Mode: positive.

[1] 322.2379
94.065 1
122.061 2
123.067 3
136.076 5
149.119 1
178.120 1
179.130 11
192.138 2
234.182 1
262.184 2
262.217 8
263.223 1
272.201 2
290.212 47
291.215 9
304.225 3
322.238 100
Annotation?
Tentatively methyl 12-(5-hydroxy-6-methyl-2-pyridinyl)dodecanoate, COC(=O)CCCCCCCCCCCc1ccc(O)c(C)n1 or a related isomer (C19H31NO3, [M+H]+). RT 5.3 min.
Possible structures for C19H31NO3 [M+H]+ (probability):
- methyl 12-(5-hydroxy-6-methyl-2-pyridinyl)dodecanoate, COC(=O)CCCCCCCCCCCc1ccc(O)c(C)n1, p=27%
- none of these, p=73%
Assigned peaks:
- 136.076 C8H10NO+ (C11H22O2 lost)
- 179.130 C11H17NO+•
- 192.138 C12H18NO+ (C7H14O2 lost)
- 262.217 C17H28NO+ (C2H4O2 lost)
- 290.212 C18H28NO2+ (CH4O lost)
- 304.225 C19H30NO2+ (H2O lost)
- 322.238 C19H32NO3+ (precursor)

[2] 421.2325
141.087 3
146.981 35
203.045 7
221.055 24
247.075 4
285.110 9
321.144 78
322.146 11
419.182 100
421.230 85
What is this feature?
Likely formula C18H39O7P ([M+Na]+, ion C18H39NaO7P+). Class: Organic phosphoric acids and derivatives. RT 7.3 min.
Possible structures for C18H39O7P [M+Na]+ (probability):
- Tri(butoxyethyl)phosphate, CCCCOCCOP(=O)(OCCOCCCC)OCCOCCCC, p=16%
- none of these, p=84%
Assigned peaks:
- 146.981 C2H5NaO4P+
- 203.045 C6H13NaO4P+
- 221.055 C6H15NaO5P+
- 285.110 C10H22O7P+ (C8H17Na lost)
- 321.144 C12H27NaO6P+ (C6H12O lost)
- 421.230 C18H39NaO7P+ (precursor)

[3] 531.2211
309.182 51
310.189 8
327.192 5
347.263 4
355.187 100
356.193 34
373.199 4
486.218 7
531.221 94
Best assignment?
Likely formula C26H36O10 ([M+Na]+, ion C26H36NaO10+). RT 6.0 min.
Assigned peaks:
- 309.182 C19H26NaO2+
- 327.192 C19H28NaO3+
- 355.187 C20H28NaO4+ (C6H8O6 lost)
- 531.221 C26H36NaO10+ (precursor)

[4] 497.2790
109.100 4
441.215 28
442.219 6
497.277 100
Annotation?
Likely formula C28H43O4P ([M+Na]+, ion C28H43NaO4P+). Class: Organic phosphoric acids and derivatives. Another ion of the same compound would help confirm this. RT 8.4 min.
Assigned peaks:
- 441.215 C24H35NaO4P+ (C4H8 lost)
- 497.277 C28H43NaO4P+ (precursor)

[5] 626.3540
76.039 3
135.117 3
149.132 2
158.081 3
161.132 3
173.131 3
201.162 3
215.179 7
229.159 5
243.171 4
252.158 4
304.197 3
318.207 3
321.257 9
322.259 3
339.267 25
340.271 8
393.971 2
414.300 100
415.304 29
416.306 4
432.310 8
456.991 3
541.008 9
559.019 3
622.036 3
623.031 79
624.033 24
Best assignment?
Likely formula C32H51NO11 ([M+H]+, ion C32H52NO11+). RT 5.4 min.

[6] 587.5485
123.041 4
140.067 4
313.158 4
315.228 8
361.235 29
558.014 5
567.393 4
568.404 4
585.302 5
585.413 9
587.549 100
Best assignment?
Composition C36H72N2NaO2+; not identified further. Another ion of the same compound would help confirm this. RT 9.1 min.

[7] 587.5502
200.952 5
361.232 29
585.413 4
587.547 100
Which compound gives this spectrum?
Composition C36H72N2NaO2+; not identified further. Another ion of the same compound would help confirm this. RT 9.1 min.

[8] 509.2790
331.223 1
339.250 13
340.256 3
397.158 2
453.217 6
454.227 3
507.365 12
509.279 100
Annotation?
Composition C29H43NaO4P+; not identified further. Another ion of the same compound would help confirm this. RT 8.2 min.

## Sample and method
Organism or sample type: Homo sapiens
Acquired on: maXis
Preparation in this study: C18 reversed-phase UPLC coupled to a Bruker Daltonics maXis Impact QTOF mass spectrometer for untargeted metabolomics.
Study design: Untargeted metabolomics of human fecal and plasma samples, a subset of two larger datasets, matched between the two sample types.
Sample: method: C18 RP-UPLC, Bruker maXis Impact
Dataset: ONR Fecal match - ONR Plasma match
